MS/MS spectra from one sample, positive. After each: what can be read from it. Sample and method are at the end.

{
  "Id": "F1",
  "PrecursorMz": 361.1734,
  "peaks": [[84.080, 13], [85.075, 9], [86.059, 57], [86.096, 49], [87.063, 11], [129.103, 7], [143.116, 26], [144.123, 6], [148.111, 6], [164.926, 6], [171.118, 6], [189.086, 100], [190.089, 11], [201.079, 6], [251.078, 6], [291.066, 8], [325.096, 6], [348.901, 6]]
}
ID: By mass alone: 148.111 C10H14N+, 86.096 C5H12N+, 86.059 C4H8NO+, 85.075 C4H9N2+, 84.080 C5H10N+. tR 96 s.

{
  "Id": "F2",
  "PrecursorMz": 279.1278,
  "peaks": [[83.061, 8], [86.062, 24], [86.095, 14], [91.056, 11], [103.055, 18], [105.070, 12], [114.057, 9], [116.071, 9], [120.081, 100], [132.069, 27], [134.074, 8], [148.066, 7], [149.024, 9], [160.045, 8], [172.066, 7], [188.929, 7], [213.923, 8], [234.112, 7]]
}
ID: By mass alone: 120.081 C8H10N+, 103.055 C8H7+, 86.095 C5H12N+, 83.061 C4H7N2+. tR 109 s.

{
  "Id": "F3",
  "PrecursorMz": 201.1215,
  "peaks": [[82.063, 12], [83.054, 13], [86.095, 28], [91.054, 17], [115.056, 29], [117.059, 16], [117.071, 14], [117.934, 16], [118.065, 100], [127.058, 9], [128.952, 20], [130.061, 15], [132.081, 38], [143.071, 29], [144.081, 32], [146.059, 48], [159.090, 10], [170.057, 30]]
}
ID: Unassigned. tR 127 s.

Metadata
Sample origin: Parvimonas sp. oral taxon 110
Mass spectrometer: maXis
Study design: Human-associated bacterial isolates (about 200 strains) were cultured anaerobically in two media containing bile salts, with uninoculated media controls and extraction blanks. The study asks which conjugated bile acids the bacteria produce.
This injection: method: polar C18 reverse phase, positive ESI, maXis Q-ToF; time: 72 h anaerobic incubation; strain: Parvimonas sp. F0139; extract: methanol; medium: fecal culture medium with bile salts; material: bacterial culture
Title: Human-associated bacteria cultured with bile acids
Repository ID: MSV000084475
